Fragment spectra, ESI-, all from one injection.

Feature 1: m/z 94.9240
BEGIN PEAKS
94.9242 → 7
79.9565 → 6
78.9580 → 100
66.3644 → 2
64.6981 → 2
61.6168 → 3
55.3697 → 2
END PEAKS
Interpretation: Likely inorganic or metal-containing ion. This scan alone may not settle the call. Retention 178 s. Energy setting: 40.

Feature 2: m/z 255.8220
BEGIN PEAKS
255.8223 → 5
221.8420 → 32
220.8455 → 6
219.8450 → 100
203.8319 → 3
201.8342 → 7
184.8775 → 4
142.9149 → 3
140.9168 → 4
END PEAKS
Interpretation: Likely inorganic or metal-containing ion. Retention 181 s. Energy setting: 40.

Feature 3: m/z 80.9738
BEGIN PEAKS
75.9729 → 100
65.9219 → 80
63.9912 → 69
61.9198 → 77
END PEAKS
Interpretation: Likely inorganic or metal-containing ion. Retention 182 s. Energy setting: 40.

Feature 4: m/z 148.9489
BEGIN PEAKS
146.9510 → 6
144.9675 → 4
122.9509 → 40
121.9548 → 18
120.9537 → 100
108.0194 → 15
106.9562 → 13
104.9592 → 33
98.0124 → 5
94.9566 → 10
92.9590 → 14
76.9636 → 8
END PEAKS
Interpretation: Likely inorganic or metal-containing ion. Retention 185 s. Energy setting: 40.

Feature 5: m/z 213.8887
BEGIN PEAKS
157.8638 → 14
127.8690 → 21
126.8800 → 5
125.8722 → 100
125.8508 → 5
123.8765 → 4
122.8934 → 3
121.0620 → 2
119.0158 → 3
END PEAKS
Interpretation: Likely inorganic or metal-containing ion. Retention 186 s. Energy setting: 40.

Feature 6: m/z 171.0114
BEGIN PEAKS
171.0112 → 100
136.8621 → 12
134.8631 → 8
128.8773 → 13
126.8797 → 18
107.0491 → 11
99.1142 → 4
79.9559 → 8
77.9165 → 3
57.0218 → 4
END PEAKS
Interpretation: Best ion formula, uncertain: C7H7O3S-. Retention 190 s. Energy setting: 40.

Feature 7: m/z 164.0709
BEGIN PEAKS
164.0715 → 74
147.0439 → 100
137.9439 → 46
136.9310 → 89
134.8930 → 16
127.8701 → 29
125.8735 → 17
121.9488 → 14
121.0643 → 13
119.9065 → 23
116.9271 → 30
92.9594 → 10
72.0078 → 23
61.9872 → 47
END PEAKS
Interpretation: Ion formula C9H10NO2-; adduct and structure open. This scan alone may not settle the call. The spectrum may be mixed. Retention 192 s. Energy setting: 40.

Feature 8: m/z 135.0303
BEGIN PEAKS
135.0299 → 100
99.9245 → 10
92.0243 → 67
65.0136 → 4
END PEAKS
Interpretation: Ion formula C4H7O5-; adduct and structure open. Possibly formed in the source. The spectrum may be mixed. Retention 195 s. Energy setting: 40.

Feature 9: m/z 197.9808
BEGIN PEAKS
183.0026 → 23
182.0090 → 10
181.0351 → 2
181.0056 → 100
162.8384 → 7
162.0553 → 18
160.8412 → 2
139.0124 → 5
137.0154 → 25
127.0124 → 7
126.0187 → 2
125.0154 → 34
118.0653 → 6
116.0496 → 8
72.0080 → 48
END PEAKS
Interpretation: No formula scored well. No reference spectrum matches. The spectrum may be mixed. Retention 196 s. Energy setting: 40.

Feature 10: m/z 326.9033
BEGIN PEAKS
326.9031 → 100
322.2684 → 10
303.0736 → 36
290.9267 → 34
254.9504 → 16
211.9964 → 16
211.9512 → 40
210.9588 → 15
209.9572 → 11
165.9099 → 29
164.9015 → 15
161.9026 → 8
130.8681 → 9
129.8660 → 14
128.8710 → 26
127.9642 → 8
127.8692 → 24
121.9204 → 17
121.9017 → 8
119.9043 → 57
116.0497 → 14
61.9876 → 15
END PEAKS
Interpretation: Likely inorganic or metal-containing ion. Retention 196 s. Energy setting: 40.

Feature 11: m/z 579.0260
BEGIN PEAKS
579.0273 → 44 "precursor"
402.9960 → 64 "C14H13O10P2-"
323.0280 → 35 "C7H17O10P2-"
312.0111 → 10 "C8H11NO10P-"
303.0640 → 36
272.9571 → 14
254.9901 → 18 "C6H8O9P-"
211.8201 → 43
195.9944 → 10
158.9243 → 68
111.0187 → 33 "C4H3N2O2-"
96.9680 → 32 "H2O4P-"
78.9580 → 100 "O3P-"
END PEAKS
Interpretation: Likely Uridine 5'-diphosphoglucuronic acid, O=C(O)C1OC(OP(=O)(O)OP(=O)(O)OCC2OC(n3ccc(=O)[nH]c3=O)C(O)C2O)C(O)C(O)C1O or a close isomer (C15H22N2O18P2, [M-H]-). Class: Pyrimidine nucleotides. Retention 196 s. Energy setting: 40.
Chance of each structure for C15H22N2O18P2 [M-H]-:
Uridine 5'-diphosphoglucuronic acid, O=C(O)C1OC(OP(=O)(O)OP(=O)(O)OCC2OC(n3ccc(=O)[nH]c3=O)C(O)C2O)C(O)C(O)C1O, p=0.88
other, p=0.12

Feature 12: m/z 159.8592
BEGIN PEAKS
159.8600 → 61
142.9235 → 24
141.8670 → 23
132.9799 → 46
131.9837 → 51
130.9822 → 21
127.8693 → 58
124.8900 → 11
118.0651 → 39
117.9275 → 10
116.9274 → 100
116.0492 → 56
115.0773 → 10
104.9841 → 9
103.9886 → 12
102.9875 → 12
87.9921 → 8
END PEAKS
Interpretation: Likely inorganic or metal-containing ion. Retention 197 s. Energy setting: 40.

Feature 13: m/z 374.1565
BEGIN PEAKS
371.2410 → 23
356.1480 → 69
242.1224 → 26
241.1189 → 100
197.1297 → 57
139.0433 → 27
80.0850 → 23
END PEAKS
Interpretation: Ion formula C15H24N3O8-; adduct and structure open. This scan alone may not settle the call. Retention 202 s. Energy setting: 40.

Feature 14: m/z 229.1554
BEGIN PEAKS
229.1549 → 100 "precursor"
217.8212 → 6
185.1655 → 25 "C10H21N2O-"
160.9765 → 7
159.0416 → 6
130.0864 → 20 "C6H12NO2-"
84.1072 → 6
END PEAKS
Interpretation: C11H21N2O3-; most likely C11H22N2O3 as [M-H]-. No structure assigned. Class: Carboxylic acids and derivatives. Retention 206 s. Energy setting: 40.
Chance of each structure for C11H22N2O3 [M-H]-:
Valylleucine, CC(C)CC(NC(=O)C(N)C(C)C)C(=O)O, p=0.25
2-(5-aminopentanoylamino)-4-methylpentanoic acid, CC(C)CC(NC(=O)CCCCN)C(=O)O, p=0.19
other, p=0.56

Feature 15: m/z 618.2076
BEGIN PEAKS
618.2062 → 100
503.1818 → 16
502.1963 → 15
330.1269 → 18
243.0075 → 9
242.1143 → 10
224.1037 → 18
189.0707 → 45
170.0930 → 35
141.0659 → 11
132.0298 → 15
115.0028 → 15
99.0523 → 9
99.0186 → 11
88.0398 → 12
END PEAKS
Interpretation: No formula scored well. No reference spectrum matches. Retention 218 s. Energy setting: 40.

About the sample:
Organism: Homo sapiens
Mass spectrometer: Thermo Q Exactive HF-X Orbitrap
Study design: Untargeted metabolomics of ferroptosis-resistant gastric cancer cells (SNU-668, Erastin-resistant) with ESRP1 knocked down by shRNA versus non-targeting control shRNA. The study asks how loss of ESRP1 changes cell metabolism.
Sample: material: gastric cancer cells; strain: SNU-668 Erastin-resistant; genotype: ESRP1 knockdown (shRNA); method: negative ion mode; treatment: Knockout
Study: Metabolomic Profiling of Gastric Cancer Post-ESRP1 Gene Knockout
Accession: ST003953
